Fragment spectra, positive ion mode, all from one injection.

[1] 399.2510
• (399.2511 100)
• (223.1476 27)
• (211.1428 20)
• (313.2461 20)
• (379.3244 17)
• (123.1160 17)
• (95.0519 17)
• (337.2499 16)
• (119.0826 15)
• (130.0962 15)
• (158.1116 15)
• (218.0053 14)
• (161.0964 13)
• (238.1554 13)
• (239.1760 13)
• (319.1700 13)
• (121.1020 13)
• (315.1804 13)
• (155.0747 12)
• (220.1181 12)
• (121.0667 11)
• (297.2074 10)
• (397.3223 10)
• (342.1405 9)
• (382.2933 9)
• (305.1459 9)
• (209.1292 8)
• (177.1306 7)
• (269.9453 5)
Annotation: Best ion formula, uncertain: C23H36NaO4+. This scan alone may not settle the call. RT = 424 s

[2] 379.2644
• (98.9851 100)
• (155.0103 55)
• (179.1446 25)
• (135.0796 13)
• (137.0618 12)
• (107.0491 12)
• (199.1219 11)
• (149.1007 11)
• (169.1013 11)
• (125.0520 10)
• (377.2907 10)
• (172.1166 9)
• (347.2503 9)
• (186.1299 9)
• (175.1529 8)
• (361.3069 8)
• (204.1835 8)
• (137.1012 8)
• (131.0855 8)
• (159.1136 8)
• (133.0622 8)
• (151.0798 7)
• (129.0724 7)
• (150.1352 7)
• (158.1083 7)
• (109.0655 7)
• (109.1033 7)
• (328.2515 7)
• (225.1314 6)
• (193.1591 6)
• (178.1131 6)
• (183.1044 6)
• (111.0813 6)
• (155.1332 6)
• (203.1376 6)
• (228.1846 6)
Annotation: By mass alone: 169.1013 C13H13+, 131.0855 C10H11+. RT = 428 s

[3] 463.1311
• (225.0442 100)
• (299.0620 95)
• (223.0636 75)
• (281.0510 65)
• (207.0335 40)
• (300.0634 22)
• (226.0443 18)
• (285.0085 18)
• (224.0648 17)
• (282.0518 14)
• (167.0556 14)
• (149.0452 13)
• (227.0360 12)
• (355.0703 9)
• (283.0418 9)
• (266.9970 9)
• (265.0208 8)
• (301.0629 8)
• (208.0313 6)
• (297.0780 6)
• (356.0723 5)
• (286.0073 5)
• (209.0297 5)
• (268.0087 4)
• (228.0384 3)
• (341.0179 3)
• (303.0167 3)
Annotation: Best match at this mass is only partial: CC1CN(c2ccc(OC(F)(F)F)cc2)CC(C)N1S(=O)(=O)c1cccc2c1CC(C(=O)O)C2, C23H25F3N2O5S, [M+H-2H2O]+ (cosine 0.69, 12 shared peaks). RT = 430 s

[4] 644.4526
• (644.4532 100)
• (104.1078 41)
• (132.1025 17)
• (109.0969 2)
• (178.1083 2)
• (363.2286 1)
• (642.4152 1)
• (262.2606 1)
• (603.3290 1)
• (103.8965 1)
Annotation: Likely CCC=CCC=CCC=CCC=CCC=CCC=CCC=CCCCCCC(=O)OCC(O)COC(OCC[N+](C)(C)C)C(=O)[O-] or a close isomer (C38H61NO7, [M+H]+). Estimated probability 0.71. RT = 430 s.
Peak formulas, by exact mass: 104.1078 C5H14NO+ | 132.1025 C6H14NO2+ | 644.4532 C38H62NO7+ (precursor)
Possible structures for C38H61NO7 [M+H]+ (probability): 71% CCC=CCC=CCC=CCC=CCC=CCC=CCC=CCCCCCC(=O)OCC(O)COC(OCC[N+](C)(C)C)C(=O)[O-] | 29% other

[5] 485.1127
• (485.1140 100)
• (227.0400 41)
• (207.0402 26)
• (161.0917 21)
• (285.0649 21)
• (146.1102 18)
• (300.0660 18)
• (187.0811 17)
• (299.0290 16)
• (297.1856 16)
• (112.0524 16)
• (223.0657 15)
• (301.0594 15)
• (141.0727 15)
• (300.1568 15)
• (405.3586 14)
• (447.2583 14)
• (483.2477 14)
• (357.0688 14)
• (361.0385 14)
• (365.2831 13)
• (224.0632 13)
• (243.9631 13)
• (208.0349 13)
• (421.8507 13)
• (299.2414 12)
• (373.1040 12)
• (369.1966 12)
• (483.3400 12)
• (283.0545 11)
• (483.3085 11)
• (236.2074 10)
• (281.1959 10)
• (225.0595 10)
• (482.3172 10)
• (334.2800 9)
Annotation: Best ion formula, uncertain: C23H21F3N2NaO3S+. Another ion of the same compound would help confirm this. Estimated probability 0.62. RT = 431 s.
Peak formulas, by exact mass: 112.0524 C4H8FNNa+ | 161.0917 C6H13N2O3+ | 208.0349 C9H6F3NNa+ | 300.1568 C19H20F2N+ | 485.1140 C23H21F3N2NaO3S+ (precursor)

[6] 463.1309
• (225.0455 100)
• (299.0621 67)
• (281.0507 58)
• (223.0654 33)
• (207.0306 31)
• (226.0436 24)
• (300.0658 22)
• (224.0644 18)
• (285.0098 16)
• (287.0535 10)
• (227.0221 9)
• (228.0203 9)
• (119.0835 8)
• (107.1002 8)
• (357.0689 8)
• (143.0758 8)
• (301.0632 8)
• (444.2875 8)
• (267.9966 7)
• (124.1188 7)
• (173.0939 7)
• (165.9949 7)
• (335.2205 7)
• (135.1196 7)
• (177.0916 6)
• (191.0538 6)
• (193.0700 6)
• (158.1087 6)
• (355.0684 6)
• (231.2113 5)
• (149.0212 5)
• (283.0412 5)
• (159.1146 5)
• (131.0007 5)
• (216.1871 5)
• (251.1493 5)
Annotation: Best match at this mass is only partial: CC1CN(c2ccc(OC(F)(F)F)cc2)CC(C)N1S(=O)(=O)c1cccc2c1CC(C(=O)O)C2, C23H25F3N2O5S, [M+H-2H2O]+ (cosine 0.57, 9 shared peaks). RT = 431 s

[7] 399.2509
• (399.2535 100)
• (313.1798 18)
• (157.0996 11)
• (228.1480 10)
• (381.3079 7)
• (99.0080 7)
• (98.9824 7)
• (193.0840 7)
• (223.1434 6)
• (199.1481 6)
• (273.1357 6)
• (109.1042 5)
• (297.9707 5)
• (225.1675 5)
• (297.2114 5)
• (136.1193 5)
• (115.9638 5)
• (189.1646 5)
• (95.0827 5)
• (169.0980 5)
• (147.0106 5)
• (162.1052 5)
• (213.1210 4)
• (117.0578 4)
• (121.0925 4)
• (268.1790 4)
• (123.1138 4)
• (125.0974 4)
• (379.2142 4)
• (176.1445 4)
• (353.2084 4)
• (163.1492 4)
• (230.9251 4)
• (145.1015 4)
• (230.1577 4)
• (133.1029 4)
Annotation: Best ion formula, uncertain: C23H36NaO4+. This scan alone may not settle the call. RT = 432 s

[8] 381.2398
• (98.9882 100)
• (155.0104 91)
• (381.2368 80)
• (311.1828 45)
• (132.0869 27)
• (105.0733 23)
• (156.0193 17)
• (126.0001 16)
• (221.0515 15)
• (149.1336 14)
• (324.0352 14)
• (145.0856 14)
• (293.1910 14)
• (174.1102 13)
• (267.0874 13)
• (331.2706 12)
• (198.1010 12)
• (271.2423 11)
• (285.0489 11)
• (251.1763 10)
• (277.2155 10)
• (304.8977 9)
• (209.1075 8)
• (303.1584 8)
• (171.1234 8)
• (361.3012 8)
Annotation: Best ion formula, uncertain: C23H34NaO3+. Another ion of the same compound would help confirm this. RT = 435 s

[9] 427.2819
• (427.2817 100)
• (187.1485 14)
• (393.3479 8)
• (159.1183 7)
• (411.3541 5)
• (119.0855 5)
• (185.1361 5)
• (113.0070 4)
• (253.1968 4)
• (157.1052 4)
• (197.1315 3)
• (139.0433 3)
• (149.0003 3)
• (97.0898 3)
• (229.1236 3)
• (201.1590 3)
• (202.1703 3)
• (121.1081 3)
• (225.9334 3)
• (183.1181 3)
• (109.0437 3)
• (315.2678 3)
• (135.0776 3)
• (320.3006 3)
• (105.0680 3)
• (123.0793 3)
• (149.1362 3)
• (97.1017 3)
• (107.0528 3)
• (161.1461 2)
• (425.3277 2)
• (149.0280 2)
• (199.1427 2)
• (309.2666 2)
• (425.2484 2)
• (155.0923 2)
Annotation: By mass alone: 119.0855 C9H11+, 97.1017 C7H13+. RT = 435 s

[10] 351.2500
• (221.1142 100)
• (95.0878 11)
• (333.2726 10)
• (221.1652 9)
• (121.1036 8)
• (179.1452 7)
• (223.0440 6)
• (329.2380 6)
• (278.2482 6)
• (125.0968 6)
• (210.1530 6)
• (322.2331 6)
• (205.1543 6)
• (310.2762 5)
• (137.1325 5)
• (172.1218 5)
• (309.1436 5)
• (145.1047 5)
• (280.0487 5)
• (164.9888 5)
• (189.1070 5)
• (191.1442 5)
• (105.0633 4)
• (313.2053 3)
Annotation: Best ion formula, uncertain: C21H35O4+. This spectrum alone may not be enough to confirm it. Some main peaks are unassigned, so the spectrum may be mixed. RT = 440 s

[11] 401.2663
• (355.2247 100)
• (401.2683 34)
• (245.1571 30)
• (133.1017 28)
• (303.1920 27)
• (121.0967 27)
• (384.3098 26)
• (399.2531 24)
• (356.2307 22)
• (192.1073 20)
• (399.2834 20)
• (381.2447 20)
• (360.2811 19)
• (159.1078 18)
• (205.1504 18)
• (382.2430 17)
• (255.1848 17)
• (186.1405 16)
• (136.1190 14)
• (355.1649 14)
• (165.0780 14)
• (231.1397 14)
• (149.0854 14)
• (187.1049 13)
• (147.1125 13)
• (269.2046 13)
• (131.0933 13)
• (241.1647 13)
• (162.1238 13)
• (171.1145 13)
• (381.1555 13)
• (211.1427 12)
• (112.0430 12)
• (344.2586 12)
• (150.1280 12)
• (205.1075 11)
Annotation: Mass differences fit C2H6O to 355.2247. By mass alone: 150.1280 C10H16N+, 133.1017 C10H13+, 121.0967 C4H13N2O2+. RT = 441 s

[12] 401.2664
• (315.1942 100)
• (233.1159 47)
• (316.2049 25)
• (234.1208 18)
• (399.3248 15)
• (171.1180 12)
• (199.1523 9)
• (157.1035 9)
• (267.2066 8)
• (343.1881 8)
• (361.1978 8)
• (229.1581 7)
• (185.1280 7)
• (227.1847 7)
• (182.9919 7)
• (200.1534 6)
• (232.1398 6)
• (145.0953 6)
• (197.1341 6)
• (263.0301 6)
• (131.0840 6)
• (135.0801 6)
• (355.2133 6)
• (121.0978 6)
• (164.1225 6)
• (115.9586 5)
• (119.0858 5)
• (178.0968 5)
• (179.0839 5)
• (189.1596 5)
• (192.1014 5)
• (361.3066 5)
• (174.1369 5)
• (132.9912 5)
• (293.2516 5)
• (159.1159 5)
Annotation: By mass alone: 171.1180 C13H15+, 119.0858 C9H11+. RT = 443 s

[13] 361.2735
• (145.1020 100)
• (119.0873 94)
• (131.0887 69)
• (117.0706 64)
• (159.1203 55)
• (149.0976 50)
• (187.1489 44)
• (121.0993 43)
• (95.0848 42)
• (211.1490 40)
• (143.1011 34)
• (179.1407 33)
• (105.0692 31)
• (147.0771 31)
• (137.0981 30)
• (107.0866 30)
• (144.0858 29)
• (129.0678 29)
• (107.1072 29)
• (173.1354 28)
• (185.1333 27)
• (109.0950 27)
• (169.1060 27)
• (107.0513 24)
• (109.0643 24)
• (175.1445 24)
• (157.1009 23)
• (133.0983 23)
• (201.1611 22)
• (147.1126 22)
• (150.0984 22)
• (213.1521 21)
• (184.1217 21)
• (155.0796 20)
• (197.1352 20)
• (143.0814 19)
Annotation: The ion is C23H37O3+. Some main peaks are unassigned, so the spectrum may be mixed. RT = 450 s

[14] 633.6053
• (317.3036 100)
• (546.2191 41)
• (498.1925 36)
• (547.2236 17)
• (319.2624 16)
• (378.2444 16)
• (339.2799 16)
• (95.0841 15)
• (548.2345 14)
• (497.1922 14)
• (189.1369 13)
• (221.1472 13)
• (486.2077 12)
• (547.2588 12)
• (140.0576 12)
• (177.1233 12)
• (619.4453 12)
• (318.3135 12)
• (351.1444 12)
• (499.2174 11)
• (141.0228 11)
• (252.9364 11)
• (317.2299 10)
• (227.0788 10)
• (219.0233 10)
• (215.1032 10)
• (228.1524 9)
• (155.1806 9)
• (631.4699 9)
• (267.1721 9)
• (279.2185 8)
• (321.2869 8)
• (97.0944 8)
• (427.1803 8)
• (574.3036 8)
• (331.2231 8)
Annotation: Possibly a dimer of the ion at 317.3036. By mass alone: 155.1806 C11H23+. RT = 462 s

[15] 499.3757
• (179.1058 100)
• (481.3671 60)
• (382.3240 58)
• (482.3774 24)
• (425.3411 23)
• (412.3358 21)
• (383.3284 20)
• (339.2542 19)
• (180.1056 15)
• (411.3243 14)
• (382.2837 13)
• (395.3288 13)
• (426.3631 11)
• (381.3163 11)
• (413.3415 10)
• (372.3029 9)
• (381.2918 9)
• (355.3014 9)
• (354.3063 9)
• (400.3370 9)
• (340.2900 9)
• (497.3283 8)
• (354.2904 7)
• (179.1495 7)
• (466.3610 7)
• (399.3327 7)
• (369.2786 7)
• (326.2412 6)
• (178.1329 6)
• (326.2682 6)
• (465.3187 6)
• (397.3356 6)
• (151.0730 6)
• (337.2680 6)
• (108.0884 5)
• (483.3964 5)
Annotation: Mass differences fit H2O to 481.3671. RT = 463 s

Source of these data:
Sample origin: Oculina patagonica
MS platform: maXis
Treatment: uninfected control
Method: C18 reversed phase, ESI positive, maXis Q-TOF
Material: coral tissue
Setting: 28 °C
Title: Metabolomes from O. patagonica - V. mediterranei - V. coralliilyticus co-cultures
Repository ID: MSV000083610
